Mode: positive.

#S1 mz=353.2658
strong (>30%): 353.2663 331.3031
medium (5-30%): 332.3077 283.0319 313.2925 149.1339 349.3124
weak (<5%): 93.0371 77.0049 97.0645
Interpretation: Ion formula C19H38NaO4+; adduct and structure open. This ion alone may not settle the call. RT 427 s.

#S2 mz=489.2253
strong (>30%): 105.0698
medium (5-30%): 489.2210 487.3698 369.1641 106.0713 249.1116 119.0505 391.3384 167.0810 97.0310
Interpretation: Tentative composition C30H33O6+. This ion alone may not settle the call. Confidence 0.89. RT 412 s.
Peak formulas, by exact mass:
  m/z 489.2210 C30H33O6+ precursor
  m/z 369.1641 C29H21+
  m/z 249.1116 C14H17O4+
  m/z 105.0698 C8H9+

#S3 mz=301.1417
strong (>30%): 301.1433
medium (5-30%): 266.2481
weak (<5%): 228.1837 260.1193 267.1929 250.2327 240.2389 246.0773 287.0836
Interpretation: Tentative composition C16H22NaO4+. A better scan would help confirm this. RT 375 s.

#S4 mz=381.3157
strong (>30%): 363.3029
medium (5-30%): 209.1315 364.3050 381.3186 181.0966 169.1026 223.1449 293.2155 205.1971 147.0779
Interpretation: Tentative composition C27H41O+. RT 383 s.

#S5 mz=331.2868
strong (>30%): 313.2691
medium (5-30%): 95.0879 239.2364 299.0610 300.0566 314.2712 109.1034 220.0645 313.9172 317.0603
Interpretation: Ion formula C19H39O4+; adduct and structure open. A better scan would help confirm this. Much of the strong signal is not assigned to this ion. RT 428 s.

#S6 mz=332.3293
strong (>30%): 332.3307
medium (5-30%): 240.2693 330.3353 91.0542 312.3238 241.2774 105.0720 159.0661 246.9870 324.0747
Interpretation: Tentatively Benzyl-dimethyl-tetradecylammonium, CCCCCCCCCCCCCC[N+](C)(C)Cc1ccccc1 or a related isomer (C23H42N, [M]+). RT 369 s.

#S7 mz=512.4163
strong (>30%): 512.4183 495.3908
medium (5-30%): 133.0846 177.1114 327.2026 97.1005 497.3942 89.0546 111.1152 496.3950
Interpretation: Tentative composition C26H58NO8+. Confidence 0.58. RT 395 s.
Candidates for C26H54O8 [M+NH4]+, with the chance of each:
  Dodecylheptaglycol, CCCCCCCCCCCCOCCOCCOCCOCCOCCOCCOCCO 43%
  something else 57%
Peak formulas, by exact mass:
  m/z 512.4183 C26H58NO8+ precursor
  m/z 495.3908 C26H55O8+ loss of NH3
  m/z 327.2026 C14H31O8+
  m/z 177.1114 C8H17O4+
  m/z 133.0846 C6H13O3+
  m/z 97.1005 C7H13+

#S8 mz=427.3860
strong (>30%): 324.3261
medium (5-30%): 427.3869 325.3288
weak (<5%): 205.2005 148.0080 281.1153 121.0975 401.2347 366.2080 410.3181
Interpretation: Tentative composition C25H51N2O3+. A better scan would help confirm this. Confidence 0.87. RT 385 s.
Candidates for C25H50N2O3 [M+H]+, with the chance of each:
  carboxymethyl-dimethyl-[3-(octadecanoylamino)propyl]azanium, CCCCCCCCCCCCCCCCCC(=O)NCCC[N+](C)(C)CC(=O)[O-] 47%
  CC(C)CCCCCCCCCCCCCCC(=O)NCCC[N+](C)(C)CC(=O)[O-] 3%
  something else 50%
Peak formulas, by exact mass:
  m/z 427.3869 C25H51N2O3+ precursor
  m/z 324.3261 C21H42NO+

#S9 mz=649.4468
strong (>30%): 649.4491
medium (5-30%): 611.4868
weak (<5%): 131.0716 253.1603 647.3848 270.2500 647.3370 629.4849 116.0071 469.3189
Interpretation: Tentative composition C32H66NaO11+. This ion alone may not settle the call. RT 395 s.

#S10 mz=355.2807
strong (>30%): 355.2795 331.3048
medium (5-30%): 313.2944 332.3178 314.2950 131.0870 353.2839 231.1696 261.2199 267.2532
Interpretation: Tentative composition C19H40NaO4+. This ion alone may not settle the call. RT 418 s.

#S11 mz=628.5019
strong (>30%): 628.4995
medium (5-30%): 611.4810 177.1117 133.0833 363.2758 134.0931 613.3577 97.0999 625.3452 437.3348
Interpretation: Ion formula C32H70NO10+; adduct and structure open. A better scan would help confirm this. RT 430 s.

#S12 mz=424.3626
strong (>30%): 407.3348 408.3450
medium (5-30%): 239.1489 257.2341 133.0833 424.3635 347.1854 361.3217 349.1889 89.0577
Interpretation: [M+NH4]+ of C22H46O6; probably Laureth-5, CCCCCCCCCCCCOCCOCCOCCOCCOCCO or a near isomer. Confidence 0.77. RT 398 s.
Candidates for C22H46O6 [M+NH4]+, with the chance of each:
  Laureth-5, CCCCCCCCCCCCOCCOCCOCCOCCOCCO 77%
  something else 23%
Peak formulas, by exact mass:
  m/z 424.3635 C22H50NO6+ precursor
  m/z 407.3348 C22H47O6+ loss of NH3
  m/z 239.1489 C10H23O6+

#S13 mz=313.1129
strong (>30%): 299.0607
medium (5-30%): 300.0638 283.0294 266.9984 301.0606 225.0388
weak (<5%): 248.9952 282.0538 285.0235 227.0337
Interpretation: Reads as siloxane background ion. Confidence 0.95. RT 426 s.

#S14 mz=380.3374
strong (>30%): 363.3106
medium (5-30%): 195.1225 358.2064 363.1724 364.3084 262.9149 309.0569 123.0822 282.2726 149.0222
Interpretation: [M+NH4]+ of C20H42O5; probably 3,6,9,12-Tetraoxatetracosan-1-ol, CCCCCCCCCCCCOCCOCCOCCOCCO or a near isomer. Confidence 0.77. RT 398 s.
Candidates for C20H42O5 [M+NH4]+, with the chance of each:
  3,6,9,12-Tetraoxatetracosan-1-ol, CCCCCCCCCCCCOCCOCCOCCOCCO 77%
  something else 23%
Peak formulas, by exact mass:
  m/z 363.3106 C20H43O5+ loss of NH3
  m/z 195.1225 C8H19O5+

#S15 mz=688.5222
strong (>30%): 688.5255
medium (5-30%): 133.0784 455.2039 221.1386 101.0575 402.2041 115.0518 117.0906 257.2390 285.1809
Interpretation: Tentative composition C34H74NO12+. A better scan would help confirm this. RT 392 s.

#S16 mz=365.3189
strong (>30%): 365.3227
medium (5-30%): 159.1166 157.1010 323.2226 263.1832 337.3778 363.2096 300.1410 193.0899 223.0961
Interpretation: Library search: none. No formula scored well. Small ions: 159.1166 C12H15+, 157.1010 C12H13+. RT 420 s.

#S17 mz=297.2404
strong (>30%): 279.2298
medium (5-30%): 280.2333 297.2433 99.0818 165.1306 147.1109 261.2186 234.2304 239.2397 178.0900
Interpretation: Tentative composition C18H33O3+. RT 376 s.

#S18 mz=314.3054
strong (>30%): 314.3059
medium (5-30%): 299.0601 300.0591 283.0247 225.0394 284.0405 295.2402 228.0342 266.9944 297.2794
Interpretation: Tentative composition C19H40NO2+. RT 424 s.

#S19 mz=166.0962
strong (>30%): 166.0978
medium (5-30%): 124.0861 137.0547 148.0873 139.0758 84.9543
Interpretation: Tentative composition C8H12N3O+. A better scan would help confirm this. Confidence 0.54. RT 422 s.
Peak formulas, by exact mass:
  m/z 166.0978 C8H12N3O+ precursor
  m/z 148.0873 C8H10N3+ loss of H2O
  m/z 124.0861 C6H10N3+ loss of C2H2O

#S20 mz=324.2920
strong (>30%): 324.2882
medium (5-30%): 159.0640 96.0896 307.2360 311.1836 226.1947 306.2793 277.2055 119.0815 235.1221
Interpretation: Tentative composition C20H38NO2+. A better scan would help confirm this. RT 392 s.

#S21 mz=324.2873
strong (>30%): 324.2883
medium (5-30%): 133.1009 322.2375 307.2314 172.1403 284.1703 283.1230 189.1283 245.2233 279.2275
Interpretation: Tentative composition C20H38NO2+. A better scan would help confirm this. RT 390 s.

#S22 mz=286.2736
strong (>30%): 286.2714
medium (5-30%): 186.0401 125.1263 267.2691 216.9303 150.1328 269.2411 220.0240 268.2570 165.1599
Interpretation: Ion formula C17H36NO2+; adduct and structure open. A better scan would help confirm this. RT 385 s.

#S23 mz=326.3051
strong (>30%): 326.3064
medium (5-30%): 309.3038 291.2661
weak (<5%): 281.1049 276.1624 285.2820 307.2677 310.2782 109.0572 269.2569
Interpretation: Ion formula C20H40NO2+; adduct and structure open. RT 414 s.

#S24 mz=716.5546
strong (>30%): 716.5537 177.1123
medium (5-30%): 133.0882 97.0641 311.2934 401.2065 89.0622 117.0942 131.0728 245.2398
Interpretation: Tentative composition C36H78NO12+. A better scan would help confirm this. Confidence 0.74. RT 428 s.
Peak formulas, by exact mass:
  m/z 716.5537 C36H78NO12+ precursor
  m/z 311.2934 C20H39O2+
  m/z 177.1123 C8H17O4+
  m/z 97.0641 C6H9O+

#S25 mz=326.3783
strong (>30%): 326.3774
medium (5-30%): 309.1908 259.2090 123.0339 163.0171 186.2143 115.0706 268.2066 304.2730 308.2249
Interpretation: Tentative composition C22H48N+. A better scan would help confirm this. RT 385 s.

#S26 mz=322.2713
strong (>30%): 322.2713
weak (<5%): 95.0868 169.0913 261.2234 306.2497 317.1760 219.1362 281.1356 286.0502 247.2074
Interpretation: Ion formula C18H37NNaO2+; adduct and structure open. This ion alone may not settle the call. RT 405 s.

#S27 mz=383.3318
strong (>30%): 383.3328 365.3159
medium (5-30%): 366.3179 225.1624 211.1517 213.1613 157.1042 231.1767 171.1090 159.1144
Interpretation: Tentative composition C27H43O+. RT 419 s.

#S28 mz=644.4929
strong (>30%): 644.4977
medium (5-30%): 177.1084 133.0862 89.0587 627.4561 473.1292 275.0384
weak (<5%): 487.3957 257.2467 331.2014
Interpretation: Tentative composition C32H70NO11+. A better scan would help confirm this. RT 393 s.

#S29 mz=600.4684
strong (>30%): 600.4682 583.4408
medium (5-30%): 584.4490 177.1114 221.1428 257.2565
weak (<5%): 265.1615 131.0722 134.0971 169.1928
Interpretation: Tentatively Polidocanol, CCCCCCCCCCCCOCCOCCOCCOCCOCCOCCOCCOCCOCCO or a related isomer (C30H62O10, [M+NH4]+). Confidence 0.58. RT 394 s.
Candidates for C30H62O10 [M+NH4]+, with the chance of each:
  Polidocanol, CCCCCCCCCCCCOCCOCCOCCOCCOCCOCCOCCOCCOCCO 58%
  something else 42%
Peak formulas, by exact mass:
  m/z 600.4682 C30H66NO10+ precursor
  m/z 583.4408 C30H63O10+ loss of NH3
  m/z 177.1114 C8H17O4+

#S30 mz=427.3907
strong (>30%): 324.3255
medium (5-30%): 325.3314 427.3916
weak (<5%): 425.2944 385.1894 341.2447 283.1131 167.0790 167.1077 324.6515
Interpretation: Tentatively carboxymethyl-dimethyl-[3-(octadecanoylamino)propyl]azanium, CCCCCCCCCCCCCCCCCC(=O)NCCC[N+](C)(C)CC(=O)[O-] or a related isomer (C25H50N2O3, [M+H]+). A better scan would help confirm this. Confidence 0.53. RT 384 s.
Candidates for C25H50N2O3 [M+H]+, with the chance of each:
  carboxymethyl-dimethyl-[3-(octadecanoylamino)propyl]azanium, CCCCCCCCCCCCCCCCCC(=O)NCCC[N+](C)(C)CC(=O)[O-] 53%
  CC(C)CCCCCCCCCCCCCCC(=O)NCCC[N+](C)(C)CC(=O)[O-] 4%
  something else 43%
Peak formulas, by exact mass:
  m/z 427.3916 C25H51N2O3+ precursor
  m/z 324.3255 C21H42NO+

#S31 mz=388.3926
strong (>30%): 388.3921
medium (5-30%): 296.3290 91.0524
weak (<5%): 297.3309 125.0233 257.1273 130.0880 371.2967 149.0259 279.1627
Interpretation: N-Benzyldimethylstearyl ammonium, CCCCCCCCCCCCCCCCCC[N+](C)(C)Cc1ccccc1 or a close isomer (C27H50N, [M]+). RT 424 s.

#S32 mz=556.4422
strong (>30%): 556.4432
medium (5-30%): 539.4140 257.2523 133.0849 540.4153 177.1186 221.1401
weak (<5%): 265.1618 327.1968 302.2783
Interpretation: [M+NH4]+ of C28H58O9; probably Octaethylene glycol monododecyl ether, CCCCCCCCCCCCOCCOCCOCCOCCOCCOCCOCCOCCO or a near isomer. RT 395 s.

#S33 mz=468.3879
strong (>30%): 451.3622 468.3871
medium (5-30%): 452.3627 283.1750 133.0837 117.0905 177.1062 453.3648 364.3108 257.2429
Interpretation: C24H54NO7+; most likely C24H50O7 as [M+NH4]+. No structure assigned. A better scan would help confirm this. Confidence 0.70. RT 396 s.
Candidates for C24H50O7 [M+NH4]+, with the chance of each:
  Hexaethylene glycol monododecyl ether, CCCCCCCCCCCCOCCOCCOCCOCCOCCOCCO 24%
  something else 76%
Peak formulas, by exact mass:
  m/z 468.3871 C24H54NO7+ precursor
  m/z 451.3622 C24H51O7+ loss of NH3
  m/z 283.1750 C12H27O7+
  m/z 117.0905 C6H13O2+

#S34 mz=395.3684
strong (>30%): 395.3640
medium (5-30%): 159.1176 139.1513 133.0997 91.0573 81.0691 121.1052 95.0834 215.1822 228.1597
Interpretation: Tentative composition C29H47+. A better scan would help confirm this. RT 419 s.

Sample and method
Sample origin: Homo sapiens
Mass spectrometer: maXis
Preparation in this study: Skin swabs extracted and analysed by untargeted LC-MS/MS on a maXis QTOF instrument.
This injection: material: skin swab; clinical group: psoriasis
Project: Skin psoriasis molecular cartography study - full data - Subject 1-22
Tags: Skin, Psoriasis
